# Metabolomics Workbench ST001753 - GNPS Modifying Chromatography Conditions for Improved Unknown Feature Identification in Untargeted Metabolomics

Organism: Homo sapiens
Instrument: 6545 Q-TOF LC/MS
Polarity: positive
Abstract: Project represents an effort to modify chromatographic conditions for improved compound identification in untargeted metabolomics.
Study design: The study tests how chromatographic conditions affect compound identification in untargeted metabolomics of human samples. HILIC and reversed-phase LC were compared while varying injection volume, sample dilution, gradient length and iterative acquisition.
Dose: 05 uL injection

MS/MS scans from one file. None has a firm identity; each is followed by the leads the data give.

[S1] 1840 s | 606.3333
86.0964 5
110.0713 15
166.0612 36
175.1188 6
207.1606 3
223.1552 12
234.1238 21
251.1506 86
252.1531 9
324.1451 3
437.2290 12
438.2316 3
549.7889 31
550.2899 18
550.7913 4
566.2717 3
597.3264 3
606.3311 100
By mass alone: 110.0713 C5H8N3+, 86.0964 C5H12N+. Often a marker: 110.0713 (histidine immonium); isomers are possible.

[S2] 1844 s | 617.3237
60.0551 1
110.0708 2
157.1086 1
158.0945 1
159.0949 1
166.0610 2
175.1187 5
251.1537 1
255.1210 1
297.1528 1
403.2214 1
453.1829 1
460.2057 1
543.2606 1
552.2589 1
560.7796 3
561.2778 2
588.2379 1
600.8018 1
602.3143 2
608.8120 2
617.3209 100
By mass alone: 157.1086 C6H13N4O+, 110.0708 C5H8N3+. Often a marker: 110.0708 (histidine immonium); isomers are possible.

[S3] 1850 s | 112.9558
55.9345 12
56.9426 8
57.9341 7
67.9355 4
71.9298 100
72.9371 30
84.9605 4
Reads as inorganic or metal-containing ion. (p = 0.80)

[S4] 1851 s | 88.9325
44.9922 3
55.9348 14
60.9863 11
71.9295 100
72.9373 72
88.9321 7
Reads as inorganic or metal-containing ion. (p = 0.80)

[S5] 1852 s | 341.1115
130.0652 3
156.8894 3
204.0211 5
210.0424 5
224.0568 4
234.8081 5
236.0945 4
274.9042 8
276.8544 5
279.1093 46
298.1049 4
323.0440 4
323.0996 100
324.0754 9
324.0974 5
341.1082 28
Tentative formulas, best first: C16H18N2NaO5+ (score 0.17, explains 52%). Precursor loses H2O to 323.0996.

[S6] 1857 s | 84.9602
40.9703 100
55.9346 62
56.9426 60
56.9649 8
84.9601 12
Reads as inorganic or metal-containing ion. (p = 0.80)

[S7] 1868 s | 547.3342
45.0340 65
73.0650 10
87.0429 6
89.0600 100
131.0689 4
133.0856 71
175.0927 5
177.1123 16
Assigned ions: 177.1123 C8H17O4+, 133.0856 C6H13O3+, 89.0600 C4H9O2+, 73.0650 C4H9O+, 45.0340 C2H5O+. [M+H]+ of C24H50O13, probably dodecaethylene glycol, OCCOCCOCCOCCOCCOCCOCCOCCOCCOCCOCCOCCO. (p = 0.80).
Candidates for C24H50O13 [M+H]+, with the chance of each: dodecaethylene glycol, OCCOCCOCCOCCOCCOCCOCCOCCOCCOCCOCCOCCO, p=80%; other, p=20%

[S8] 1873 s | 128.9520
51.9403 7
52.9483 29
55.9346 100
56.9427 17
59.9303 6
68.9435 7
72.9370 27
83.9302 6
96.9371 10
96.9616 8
Reads as inorganic or metal-containing ion. (p = 0.80)

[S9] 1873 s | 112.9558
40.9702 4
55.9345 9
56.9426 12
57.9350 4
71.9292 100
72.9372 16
Reads as inorganic or metal-containing ion. (p = 0.80)

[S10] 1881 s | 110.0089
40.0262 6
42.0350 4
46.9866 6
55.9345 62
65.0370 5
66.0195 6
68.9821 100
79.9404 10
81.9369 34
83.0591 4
Reads as inorganic or metal-containing ion. (p = 0.80)

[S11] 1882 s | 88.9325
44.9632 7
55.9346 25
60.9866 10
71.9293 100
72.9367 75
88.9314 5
Reads as inorganic or metal-containing ion. (p = 0.80)

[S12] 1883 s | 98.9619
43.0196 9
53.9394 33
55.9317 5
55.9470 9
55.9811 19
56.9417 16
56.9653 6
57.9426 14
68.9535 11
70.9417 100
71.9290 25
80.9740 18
Reads as inorganic or metal-containing ion. (p = 0.80)

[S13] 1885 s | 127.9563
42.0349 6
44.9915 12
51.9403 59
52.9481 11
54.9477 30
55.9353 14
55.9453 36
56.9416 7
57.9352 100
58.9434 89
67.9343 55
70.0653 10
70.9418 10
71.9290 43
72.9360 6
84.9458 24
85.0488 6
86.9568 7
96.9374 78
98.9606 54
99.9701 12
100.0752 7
Reads as inorganic or metal-containing ion. (p = 0.80)

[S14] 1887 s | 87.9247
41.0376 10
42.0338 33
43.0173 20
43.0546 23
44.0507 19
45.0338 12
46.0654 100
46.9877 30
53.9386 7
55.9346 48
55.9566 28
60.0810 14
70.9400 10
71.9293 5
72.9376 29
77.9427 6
Not annotated.

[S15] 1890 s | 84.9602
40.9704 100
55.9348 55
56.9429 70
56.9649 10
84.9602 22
Reads as inorganic or metal-containing ion. (p = 0.80)

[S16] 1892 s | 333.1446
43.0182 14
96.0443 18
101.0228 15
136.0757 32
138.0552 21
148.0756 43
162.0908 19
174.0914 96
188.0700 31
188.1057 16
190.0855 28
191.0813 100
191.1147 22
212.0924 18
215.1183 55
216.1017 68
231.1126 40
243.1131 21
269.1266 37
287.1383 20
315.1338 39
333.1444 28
Assigned ions: 216.1017 C13H14NO2+, 215.1183 C13H15N2O+, 191.0813 C10H11N2O2+, 174.0914 C11H12NO+. C17H21N2O5+; most likely C17H20N2O5 as [M+H]+. No structure assigned. (p = 0.86)

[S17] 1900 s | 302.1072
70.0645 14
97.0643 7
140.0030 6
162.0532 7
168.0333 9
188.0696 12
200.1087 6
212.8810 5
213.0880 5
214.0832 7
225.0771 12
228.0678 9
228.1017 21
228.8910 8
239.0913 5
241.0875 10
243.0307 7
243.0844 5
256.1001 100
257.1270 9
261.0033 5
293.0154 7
Precursor loses CH2O2 to 256.1001. By mass alone: 97.0643 C6H9O+.

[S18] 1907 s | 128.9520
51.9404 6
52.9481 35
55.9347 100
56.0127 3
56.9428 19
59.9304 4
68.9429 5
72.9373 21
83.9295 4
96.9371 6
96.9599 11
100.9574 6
Reads as inorganic or metal-containing ion. (p = 0.80)

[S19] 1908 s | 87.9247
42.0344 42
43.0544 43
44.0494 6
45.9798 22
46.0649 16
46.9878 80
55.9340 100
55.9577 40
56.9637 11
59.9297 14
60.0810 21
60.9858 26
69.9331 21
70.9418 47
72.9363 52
Reads as inorganic or metal-containing ion. (p = 0.80)

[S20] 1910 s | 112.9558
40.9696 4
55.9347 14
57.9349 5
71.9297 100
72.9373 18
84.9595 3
Reads as inorganic or metal-containing ion. (p = 0.80)

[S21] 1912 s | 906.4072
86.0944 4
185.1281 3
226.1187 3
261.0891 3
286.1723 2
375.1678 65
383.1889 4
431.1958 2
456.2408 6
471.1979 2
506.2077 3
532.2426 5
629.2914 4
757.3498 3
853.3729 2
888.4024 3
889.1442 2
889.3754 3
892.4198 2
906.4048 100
Tentatively CSCCC(NC(=O)C(CCC(N)=O)NC(=O)C1CCCN1C(=O)C(CCSC)NC(=O)C(CC(=O)O)NC(=O)C(NC(=O)C(CC(C)C)NC(=O)C(C)N)C(C)O)C(=O)O or a related isomer (C37H63N9O13S2, [M+H]+). (p = 0.51).
Candidates for C37H63N9O13S2 [M+H]+, with the chance of each: CSCCC(NC(=O)C(CCC(N)=O)NC(=O)C1CCCN1C(=O)C(CCSC)NC(=O)C(CC(=O)O)NC(=O)C(NC(=O)C(CC(C)C)NC(=O)C(C)N)C(C)O)C(=O)O, p=38%; other, p=62%

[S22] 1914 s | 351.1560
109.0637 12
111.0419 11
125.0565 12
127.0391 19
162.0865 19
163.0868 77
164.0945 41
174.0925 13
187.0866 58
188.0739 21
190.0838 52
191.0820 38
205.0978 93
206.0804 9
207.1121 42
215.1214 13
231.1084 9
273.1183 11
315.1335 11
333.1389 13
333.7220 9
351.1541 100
C17H23N2O6+; most likely C17H22N2O6 as [M+H]+. No structure assigned. (p = 0.80).
Candidates for C17H22N2O6 [M+H]+, with the chance of each: CC(C)(C)OC(=O)N1CCCC1(Cc1ccccc1[N+](=O)[O-])C(=O)O, p=13%; other, p=87%
